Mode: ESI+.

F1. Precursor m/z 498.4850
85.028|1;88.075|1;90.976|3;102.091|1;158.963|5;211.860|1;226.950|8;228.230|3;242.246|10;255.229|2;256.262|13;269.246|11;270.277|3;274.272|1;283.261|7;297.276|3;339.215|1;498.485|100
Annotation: Ion formula probably C31H64NO3+. Confidence 0.62. Elutes at 9.1 min. CE 27.

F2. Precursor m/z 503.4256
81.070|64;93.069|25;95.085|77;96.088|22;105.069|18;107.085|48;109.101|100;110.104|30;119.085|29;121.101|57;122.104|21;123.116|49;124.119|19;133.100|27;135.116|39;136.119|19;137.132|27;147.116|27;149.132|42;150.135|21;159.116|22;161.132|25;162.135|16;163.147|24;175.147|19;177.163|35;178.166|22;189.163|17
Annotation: Likely formula C32H52O3 ([M+NH4]+, ion C32H56NO3+). What was isolated is the M+1 isotope of that ion. Confidence 0.81. Elutes at 9.2 min. CE 27.

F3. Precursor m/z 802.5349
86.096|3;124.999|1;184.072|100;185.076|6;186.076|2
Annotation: Ion formula C46H77NO8P+; adduct and structure open. Likely class: Glycerophospholipids. A better scan would help confirm this. Confidence 0.92. The spectrum may be mixed. Elutes at 9.3 min. CE 27.

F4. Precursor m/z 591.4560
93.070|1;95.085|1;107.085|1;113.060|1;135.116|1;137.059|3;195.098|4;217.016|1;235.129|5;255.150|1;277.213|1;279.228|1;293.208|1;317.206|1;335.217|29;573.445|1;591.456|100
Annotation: Likely formula C34H64O6 ([M+Na]+, ion C34H64NaO6+). Likely class: Fatty Acyls. This ion alone may not settle the call. Confidence 0.85. Elutes at 9.1 min. CE 27.

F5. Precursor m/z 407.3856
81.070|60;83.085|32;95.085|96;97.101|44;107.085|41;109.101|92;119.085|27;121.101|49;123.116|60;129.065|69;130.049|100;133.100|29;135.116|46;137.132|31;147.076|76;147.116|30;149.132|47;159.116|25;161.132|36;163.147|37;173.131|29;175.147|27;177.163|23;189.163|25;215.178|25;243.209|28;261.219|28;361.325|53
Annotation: Fragments with one fitting formula: 130.049 C5H8NO3+, 123.116 C9H15+, 109.101 C8H13+, 95.085 C7H11+, 81.070 C6H9+. The spectrum may be mixed. Elutes at 9.3 min. CE 27.

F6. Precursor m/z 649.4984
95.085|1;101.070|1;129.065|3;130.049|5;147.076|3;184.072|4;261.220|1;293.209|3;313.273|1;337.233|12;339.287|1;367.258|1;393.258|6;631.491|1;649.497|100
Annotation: Fragments with one fitting formula: 130.049 C5H8NO3+, 101.070 C4H9N2O+. Elutes at 9.3 min. CE 27.

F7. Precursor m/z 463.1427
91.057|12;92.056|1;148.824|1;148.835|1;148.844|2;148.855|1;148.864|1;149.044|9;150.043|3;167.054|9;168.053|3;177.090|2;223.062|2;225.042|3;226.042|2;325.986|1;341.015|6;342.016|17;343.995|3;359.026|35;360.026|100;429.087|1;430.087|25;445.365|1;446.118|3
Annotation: Reads as siloxane background ion. A better scan would help confirm this. Confidence 0.93. Elutes at 9.2 min. CE 27.

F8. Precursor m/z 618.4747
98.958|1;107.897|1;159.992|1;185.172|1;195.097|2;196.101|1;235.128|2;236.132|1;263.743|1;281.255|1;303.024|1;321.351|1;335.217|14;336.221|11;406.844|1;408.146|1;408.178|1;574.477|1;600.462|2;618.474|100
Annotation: Likely formula C36H66O6 ([M+Na]+, ion C36H66NaO6+). What was isolated is the M+1 isotope of that ion. Confidence 0.84. Elutes at 9.2 min. CE 27.

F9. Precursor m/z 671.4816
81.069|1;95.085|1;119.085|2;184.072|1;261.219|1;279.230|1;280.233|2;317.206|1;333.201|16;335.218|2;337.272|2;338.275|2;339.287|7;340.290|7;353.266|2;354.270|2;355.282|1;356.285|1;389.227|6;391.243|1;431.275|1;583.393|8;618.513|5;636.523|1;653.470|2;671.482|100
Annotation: Ion formula probably C39H68NaO7+. Elutes at 9.3 min. CE 27.

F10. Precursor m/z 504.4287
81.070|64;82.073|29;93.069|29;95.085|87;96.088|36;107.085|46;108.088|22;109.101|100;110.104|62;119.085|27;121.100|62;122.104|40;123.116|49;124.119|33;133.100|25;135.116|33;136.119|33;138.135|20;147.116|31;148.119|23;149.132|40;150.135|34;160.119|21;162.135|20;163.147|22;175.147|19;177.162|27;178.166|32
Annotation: Fragments with one fitting formula: 123.116 C9H15+, 121.100 C9H13+, 109.101 C8H13+, 95.085 C7H11+, 81.070 C6H9+. Elutes at 9.2 min. CE 27.

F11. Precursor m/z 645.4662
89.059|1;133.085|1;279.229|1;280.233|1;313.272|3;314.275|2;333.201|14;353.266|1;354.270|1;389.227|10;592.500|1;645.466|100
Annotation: Ion formula probably C37H66NaO7+. Confidence 0.56. Elutes at 9.2 min. CE 27.

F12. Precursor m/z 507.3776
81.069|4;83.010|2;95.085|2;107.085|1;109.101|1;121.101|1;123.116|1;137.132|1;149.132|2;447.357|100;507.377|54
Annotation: Likely formula C32H52O3 ([M+Na]+, ion C32H52NaO3+). Likely class: Prenol lipids. Confidence 0.82. Elutes at 9.2 min. CE 27.

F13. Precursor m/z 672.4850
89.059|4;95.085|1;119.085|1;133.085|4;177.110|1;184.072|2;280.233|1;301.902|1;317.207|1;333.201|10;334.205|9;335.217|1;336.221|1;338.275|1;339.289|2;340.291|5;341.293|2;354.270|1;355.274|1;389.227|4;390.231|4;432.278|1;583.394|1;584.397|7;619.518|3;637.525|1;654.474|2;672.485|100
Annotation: Mass differences fit H2O to 654.474. Fragments with one fitting formula: 119.085 C9H11+, 95.085 C7H11+, 89.059 C4H9O2+. Commonly read as 89.059 (polyethylene glycol unit), though other structures fit. Elutes at 9.3 min. CE 27.

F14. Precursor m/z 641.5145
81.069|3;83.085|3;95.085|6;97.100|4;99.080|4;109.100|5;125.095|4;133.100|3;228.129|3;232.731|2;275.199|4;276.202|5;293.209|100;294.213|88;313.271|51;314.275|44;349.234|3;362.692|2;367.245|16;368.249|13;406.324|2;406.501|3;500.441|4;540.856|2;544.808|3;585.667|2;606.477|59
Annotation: Mass differences fit H2O + NH3 to 606.477. Fragments with one fitting formula: 95.085 C7H11+. Elutes at 9.3 min. CE 27.

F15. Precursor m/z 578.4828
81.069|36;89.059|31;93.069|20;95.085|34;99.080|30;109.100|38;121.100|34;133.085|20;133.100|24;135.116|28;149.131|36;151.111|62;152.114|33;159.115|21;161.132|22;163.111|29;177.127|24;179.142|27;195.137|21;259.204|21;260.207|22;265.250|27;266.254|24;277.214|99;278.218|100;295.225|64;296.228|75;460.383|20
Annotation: Ion formula probably C36H65O5+. What was isolated is the M+1 isotope of that ion. Confidence 0.71. Elutes at 9.1 min. CE 27.

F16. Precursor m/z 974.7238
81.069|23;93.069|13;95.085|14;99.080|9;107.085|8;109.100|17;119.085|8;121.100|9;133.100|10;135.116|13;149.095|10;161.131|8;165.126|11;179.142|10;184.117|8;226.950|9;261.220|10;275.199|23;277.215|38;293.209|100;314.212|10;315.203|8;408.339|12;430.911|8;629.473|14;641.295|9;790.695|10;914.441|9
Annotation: Fragments with one fitting formula: 121.100 C9H13+, 109.100 C8H13+, 95.085 C7H11+, 93.069 C7H9+, 81.069 C6H9+. Elutes at 9.1 min. CE 27.

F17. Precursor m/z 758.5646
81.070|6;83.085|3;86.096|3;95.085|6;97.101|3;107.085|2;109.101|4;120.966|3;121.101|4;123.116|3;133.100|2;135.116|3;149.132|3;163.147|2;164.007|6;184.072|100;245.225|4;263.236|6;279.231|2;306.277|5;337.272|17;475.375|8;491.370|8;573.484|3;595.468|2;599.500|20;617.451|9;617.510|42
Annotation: Likely formula C42H80NO8P ([M+H]+, ion C42H81NO8P+). Confidence 0.71. The spectrum may be mixed. Elutes at 9.3 min. CE 27.

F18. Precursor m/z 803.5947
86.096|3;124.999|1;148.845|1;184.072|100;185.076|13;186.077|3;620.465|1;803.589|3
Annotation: Likely the lipid PC 36:2;O (C44H84NO9P, [M+H]+). What was isolated is the M+1 isotope of that ion. Confidence 0.87. Elutes at 9.3 min. CE 27.

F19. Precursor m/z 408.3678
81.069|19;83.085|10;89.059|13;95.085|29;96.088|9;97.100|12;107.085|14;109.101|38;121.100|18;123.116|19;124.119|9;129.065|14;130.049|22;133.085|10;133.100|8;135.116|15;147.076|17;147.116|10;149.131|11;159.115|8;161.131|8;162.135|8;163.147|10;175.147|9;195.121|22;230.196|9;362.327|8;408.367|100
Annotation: Ion formula probably C30H47+. What was isolated is the M+1 isotope of that ion. Confidence 0.88. Elutes at 9.3 min. CE 27.

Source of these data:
Source: Helicoverpa armigera
Acquired on: Thermo Fusion Tribrid Orbitrap
Study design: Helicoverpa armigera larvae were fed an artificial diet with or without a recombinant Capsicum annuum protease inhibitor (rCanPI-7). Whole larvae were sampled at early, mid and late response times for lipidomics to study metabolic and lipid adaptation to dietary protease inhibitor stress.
Medium: artificial diet
Material: whole larvae
Time: early response (0.5-6 h)
Method: positive mode
Treatment: artificial diet (control)
Study: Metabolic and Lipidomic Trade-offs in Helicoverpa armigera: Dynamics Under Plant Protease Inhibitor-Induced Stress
